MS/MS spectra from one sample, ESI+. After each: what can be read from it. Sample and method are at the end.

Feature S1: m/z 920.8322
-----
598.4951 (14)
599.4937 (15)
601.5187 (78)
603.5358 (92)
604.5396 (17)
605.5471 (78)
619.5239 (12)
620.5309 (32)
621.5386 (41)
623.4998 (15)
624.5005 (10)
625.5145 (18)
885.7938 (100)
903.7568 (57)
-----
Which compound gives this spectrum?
Mass differences fit H2O + NH3 to 885.7938. No confident formula. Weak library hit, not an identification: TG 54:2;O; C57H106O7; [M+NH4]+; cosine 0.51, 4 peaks. RT 9.7 min.

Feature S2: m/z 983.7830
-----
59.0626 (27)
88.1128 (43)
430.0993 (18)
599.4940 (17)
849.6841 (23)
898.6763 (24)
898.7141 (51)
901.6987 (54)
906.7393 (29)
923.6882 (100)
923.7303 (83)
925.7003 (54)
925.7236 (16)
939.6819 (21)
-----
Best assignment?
Tentative composition C63H103N2O6+. This ion alone may not settle the call. RT 9.8 min.
Peak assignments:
88.1128 C5H14N+
599.4940 C41H63N2O+
849.6841 C57H89N2O3+
898.6763 C57H90N2O6+•
898.7141 C58H94N2O5+•
901.6987 C57H93N2O6+ (C6H10 lost)
906.7393 C61H96NO4+ (C2H7NO2 lost)
923.7303 C60H95N2O5+ (C3H8O lost)
925.7003 C59H93N2O6+ (C4H10 lost)
925.7236 C61H97O6+ (C2H6N2 lost)

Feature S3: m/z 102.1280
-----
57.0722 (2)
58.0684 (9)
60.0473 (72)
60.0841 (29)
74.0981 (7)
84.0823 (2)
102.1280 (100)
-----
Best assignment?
Tentative composition C6H16N+. RT 9.8 min.

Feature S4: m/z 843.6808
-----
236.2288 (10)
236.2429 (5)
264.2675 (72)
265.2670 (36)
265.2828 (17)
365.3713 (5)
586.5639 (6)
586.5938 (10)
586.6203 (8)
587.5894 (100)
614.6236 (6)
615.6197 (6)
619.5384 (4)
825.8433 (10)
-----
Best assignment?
Tentative composition C51H96KO6+. This ion alone may not settle the call. RT 10.3 min.

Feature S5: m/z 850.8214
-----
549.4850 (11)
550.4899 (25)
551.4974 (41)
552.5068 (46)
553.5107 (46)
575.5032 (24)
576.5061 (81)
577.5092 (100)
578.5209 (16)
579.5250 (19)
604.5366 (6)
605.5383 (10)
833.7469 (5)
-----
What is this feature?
Tentative composition C54H108NO5+. The call may need more than this one scan. Much of the strong signal is not assigned to this ion. RT 10.4 min.

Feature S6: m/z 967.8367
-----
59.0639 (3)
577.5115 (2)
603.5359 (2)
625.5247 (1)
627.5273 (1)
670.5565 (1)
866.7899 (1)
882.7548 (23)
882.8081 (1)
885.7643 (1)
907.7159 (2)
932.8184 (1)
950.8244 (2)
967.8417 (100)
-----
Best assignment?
Tentative composition C61H111N2O6+. This ion alone may not settle the call. RT 10.5 min.
Peak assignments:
577.5115 C39H65N2O+
603.5359 C39H71O4+
882.7548 C56H100NO6+ (C5H11N lost)
885.7643 C55H101N2O6+ (C6H10 lost)
967.8417 C61H111N2O6+ precursor

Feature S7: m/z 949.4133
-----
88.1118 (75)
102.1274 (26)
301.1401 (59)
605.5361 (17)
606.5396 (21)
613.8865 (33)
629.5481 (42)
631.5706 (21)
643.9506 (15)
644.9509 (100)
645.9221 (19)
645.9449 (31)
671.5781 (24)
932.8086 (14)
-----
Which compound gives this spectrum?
Small ions: 102.1274 C6H16N+, 88.1118 C5H14N+. No confident formula. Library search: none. RT 10.7 min.

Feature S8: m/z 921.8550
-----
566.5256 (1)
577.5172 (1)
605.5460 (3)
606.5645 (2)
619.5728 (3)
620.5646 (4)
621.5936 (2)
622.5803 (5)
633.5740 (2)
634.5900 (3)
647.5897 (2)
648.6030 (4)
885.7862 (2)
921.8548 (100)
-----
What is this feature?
Tentative composition C57H113N2O6+. This ion alone may not settle the call. RT 11.0 min.
Peak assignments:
605.5460 C34H73N2O6+
620.5646 C39H74NO4+
621.5936 C39H77N2O3+
622.5803 C39H76NO4+
921.8548 C57H113N2O6+ precursor

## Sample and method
Run details: method: reversed-phase LC-MS QTOF positive mode; run type: pooled QC
Title: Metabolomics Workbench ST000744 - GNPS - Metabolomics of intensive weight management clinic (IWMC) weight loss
